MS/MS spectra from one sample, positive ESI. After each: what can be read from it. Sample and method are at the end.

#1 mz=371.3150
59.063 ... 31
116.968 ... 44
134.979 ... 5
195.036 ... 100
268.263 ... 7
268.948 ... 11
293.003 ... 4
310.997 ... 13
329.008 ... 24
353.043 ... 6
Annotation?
Tentative composition C22H43O4+. This spectrum alone may not be enough to confirm it. Much of the strong signal is not assigned to this ion. It comes off at 12.9 min.

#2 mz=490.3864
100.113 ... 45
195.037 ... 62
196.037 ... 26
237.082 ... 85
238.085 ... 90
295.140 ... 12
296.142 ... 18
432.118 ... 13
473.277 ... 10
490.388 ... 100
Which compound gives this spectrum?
Tentative composition C30H52NO4+. This spectrum alone may not be enough to confirm it. It comes off at 12.9 min.

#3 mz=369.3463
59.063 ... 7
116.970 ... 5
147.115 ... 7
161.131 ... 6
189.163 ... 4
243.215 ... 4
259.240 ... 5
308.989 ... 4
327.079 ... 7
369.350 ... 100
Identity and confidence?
Tentative composition C25H46Na+. Possibly formed in the source. It comes off at 13.5 min.

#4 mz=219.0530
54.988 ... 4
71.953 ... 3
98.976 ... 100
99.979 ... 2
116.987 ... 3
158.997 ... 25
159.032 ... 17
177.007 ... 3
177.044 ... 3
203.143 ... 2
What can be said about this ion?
Reads as metal adduct ion. Estimated probability 0.60. It comes off at 14.7 min.

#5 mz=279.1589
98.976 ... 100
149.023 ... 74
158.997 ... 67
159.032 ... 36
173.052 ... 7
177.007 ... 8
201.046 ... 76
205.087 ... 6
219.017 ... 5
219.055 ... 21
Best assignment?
Likely calcium adduct ion: CaC10H27N2O4+. Estimated probability 0.73. It comes off at 15.1 min.

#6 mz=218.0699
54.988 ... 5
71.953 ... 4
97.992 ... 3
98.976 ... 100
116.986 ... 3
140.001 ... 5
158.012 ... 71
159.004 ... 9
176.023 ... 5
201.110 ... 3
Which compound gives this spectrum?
Likely calcium adduct ion: CaC7H16NO4+. Estimated probability 0.62. It comes off at 15.3 min.

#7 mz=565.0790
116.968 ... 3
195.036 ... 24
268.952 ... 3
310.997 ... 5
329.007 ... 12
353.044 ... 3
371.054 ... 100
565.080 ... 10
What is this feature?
Candidate ion formulas, none certain: C27H22N2O8PS+ (100% of fragment height). It comes off at 15.4 min.

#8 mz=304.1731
69.036 ... 6
98.976 ... 2
111.118 ... 3
113.060 ... 100 (C6H9O2+ (piece *CCOC(=O)C(=C)C))
183.953 ... 3
199.167 ... 4
262.982 ... 3
287.149 ... 15 (C14H23O6+ (loss of NH3))
304.175 ... 22 (C14H26NO6+ (precursor))
Annotation?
[M+NH4]+ of C14H22O6, probably C=C(C)C(=O)OCCOCCOCCOC(=O)C(=C)C. Class: Carboxylic acids and derivatives. Estimated probability 0.79. It comes off at 15.8 min.
Candidates for C14H22O6 [M+NH4]+, with the chance of each: C=C(C)C(=O)OCCOCCOCCOC(=O)C(=C)C, p=0.79; none of these, p=0.21

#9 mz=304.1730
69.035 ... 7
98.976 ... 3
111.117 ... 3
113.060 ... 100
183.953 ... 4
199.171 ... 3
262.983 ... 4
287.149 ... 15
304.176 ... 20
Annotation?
Candidate ion formulas, none certain: C14H26NO6+ (48% of fragment height). Under C14H26NO6+: peaks explained: 287.149 C14H23O6+, 113.060 C6H9O2+. It comes off at 16.7 min.

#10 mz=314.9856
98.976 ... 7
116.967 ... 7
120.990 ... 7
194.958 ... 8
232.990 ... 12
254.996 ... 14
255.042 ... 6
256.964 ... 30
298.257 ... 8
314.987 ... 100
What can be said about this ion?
Reads as inorganic or metal-containing ion. This scan alone may not settle the call. Estimated probability 0.64. It comes off at 16.7 min.

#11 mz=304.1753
69.036 ... 8
98.976 ... 3
111.117 ... 3
113.060 ... 100 (C6H9O2+ (piece *CCOC(=O)C(=C)C))
183.953 ... 4
199.169 ... 2
262.980 ... 4
287.149 ... 13 (C14H23O6+ (loss of NH3))
304.174 ... 18 (C14H26NO6+ (precursor))
What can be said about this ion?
[M+NH4]+ of C14H22O6, probably C=C(C)C(=O)OCCOCCOCCOC(=O)C(=C)C. Class: Carboxylic acids and derivatives. Estimated probability 0.79. It comes off at 17.7 min.
Candidates for C14H22O6 [M+NH4]+, with the chance of each: C=C(C)C(=O)OCCOCCOCCOC(=O)C(=C)C, p=0.79; none of these, p=0.21

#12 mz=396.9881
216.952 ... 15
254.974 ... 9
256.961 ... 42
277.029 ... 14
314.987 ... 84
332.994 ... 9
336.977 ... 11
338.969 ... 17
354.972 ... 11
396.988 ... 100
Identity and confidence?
Reads as inorganic or metal-containing ion. Estimated probability 0.80. It comes off at 17.8 min.

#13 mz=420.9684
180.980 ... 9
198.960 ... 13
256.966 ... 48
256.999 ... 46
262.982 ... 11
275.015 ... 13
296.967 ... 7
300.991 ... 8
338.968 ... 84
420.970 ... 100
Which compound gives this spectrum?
Reads as inorganic or metal-containing ion. Estimated probability 0.80. It comes off at 17.8 min.

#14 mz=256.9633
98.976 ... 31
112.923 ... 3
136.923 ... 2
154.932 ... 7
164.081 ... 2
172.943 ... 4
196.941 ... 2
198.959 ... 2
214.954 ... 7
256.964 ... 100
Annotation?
Reads as inorganic or metal-containing ion. Estimated probability 0.80. It comes off at 18.0 min.

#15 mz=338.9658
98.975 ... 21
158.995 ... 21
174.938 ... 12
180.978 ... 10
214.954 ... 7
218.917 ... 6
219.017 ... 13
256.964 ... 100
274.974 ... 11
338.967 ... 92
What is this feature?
Reads as inorganic or metal-containing ion. Estimated probability 0.80. It comes off at 18.0 min.

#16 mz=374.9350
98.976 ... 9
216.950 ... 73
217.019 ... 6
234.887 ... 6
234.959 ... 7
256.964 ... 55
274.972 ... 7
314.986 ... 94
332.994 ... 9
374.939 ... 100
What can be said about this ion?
Reads as inorganic or metal-containing ion. Estimated probability 0.80. It comes off at 18.1 min.

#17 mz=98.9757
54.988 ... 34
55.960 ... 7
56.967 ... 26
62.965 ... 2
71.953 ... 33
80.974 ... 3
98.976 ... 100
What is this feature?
Reads as inorganic or metal-containing ion. Estimated probability 0.80. It comes off at 18.1 min.

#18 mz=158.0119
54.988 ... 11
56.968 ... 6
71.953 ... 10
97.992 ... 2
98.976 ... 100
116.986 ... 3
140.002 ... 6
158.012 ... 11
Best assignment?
Reads as inorganic or metal-containing ion. Estimated probability 0.80. It comes off at 18.1 min.

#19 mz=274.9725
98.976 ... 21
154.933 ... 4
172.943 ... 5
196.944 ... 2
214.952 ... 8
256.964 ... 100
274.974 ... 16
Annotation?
Reads as inorganic or metal-containing ion. Estimated probability 0.80. It comes off at 18.2 min.

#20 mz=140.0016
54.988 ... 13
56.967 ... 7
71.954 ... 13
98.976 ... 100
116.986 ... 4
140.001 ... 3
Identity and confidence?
Reads as inorganic or metal-containing ion. Estimated probability 0.80. It comes off at 18.3 min.

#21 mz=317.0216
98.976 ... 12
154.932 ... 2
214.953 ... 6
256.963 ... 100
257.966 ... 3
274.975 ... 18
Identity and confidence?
Reads as inorganic or metal-containing ion. Estimated probability 0.80. It comes off at 18.3 min.

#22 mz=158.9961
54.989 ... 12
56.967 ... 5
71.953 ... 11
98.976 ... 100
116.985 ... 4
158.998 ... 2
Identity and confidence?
Reads as inorganic or metal-containing ion. Estimated probability 0.80. It comes off at 18.3 min.

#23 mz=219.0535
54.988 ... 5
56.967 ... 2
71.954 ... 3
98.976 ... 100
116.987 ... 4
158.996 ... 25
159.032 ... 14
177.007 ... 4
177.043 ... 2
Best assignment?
Reads as metal adduct ion. Estimated probability 0.60. It comes off at 18.3 min.

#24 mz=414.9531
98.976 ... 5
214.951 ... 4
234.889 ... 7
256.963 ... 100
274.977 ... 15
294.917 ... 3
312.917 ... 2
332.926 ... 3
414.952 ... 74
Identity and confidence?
Reads as inorganic or metal-containing ion. Estimated probability 0.80. It comes off at 18.3 min.

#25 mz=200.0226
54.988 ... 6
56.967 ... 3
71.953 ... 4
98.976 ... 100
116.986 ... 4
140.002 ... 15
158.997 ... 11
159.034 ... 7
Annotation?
Likely calcium adduct ion: CaC6H10NO4+. Estimated probability 0.80. It comes off at 18.4 min.

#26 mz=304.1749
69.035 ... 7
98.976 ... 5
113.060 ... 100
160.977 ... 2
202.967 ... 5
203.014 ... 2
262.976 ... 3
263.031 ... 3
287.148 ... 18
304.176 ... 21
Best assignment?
Precursor loses NH3 to 287.148. Candidate ion formulas, none certain: C14H26NO6+ (43% of fragment height). Under C14H26NO6+: peaks explained: 287.148 C14H23O6+, 113.060 C6H9O2+. It comes off at 18.4 min.

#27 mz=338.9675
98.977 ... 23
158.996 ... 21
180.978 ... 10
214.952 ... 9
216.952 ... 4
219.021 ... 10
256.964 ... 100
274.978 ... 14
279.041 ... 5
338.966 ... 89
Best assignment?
Reads as inorganic or metal-containing ion. Estimated probability 0.80. It comes off at 18.4 min.

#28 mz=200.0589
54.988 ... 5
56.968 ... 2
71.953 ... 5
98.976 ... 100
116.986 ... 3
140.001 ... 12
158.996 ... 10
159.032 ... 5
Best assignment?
Likely calcium adduct ion: CaC7H14NO3+. Estimated probability 0.58. It comes off at 18.6 min.

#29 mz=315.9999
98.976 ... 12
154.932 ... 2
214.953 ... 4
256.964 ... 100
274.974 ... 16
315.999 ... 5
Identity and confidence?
Reads as inorganic or metal-containing ion. Estimated probability 0.80. It comes off at 18.6 min.

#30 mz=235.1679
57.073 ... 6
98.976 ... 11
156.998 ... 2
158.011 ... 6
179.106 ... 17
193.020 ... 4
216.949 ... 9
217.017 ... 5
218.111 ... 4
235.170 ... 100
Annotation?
[M+H]+ of C15H22O2, probably 3,5-Ditert-butyl-4-hydroxybenzaldehyde, CC(C)(C)c1cc(C=O)cc(C(C)(C)C)c1O. It comes off at 18.7 min.

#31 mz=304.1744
69.035 ... 7
98.977 ... 4
113.060 ... 100 (C6H9O2+ (piece *CCOC(=O)C(=C)C))
262.984 ... 2
287.150 ... 13 (C14H23O6+ (loss of NH3))
304.175 ... 15 (C14H26NO6+ (precursor))
Best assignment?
[M+NH4]+ of C14H22O6, probably C=C(C)C(=O)OCCOCCOCCOC(=O)C(=C)C. Class: Carboxylic acids and derivatives. Estimated probability 0.79. It comes off at 19.1 min.
Candidates for C14H22O6 [M+NH4]+, with the chance of each: C=C(C)C(=O)OCCOCCOCCOC(=O)C(=C)C, p=0.79; none of these, p=0.21

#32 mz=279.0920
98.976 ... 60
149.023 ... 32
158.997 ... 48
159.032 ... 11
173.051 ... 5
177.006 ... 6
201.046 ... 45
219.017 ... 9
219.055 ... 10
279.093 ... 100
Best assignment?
The ion is C18H16OP+. Much of the strong signal is not assigned to this ion. It comes off at 19.4 min.

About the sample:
Species: Homo sapiens
Study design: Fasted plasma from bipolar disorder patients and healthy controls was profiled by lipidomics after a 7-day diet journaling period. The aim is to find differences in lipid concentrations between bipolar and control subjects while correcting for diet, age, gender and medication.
Method: positive mode QTOF
Material: fasted plasma
Clinical group: bipolar disorder (type I)
Project: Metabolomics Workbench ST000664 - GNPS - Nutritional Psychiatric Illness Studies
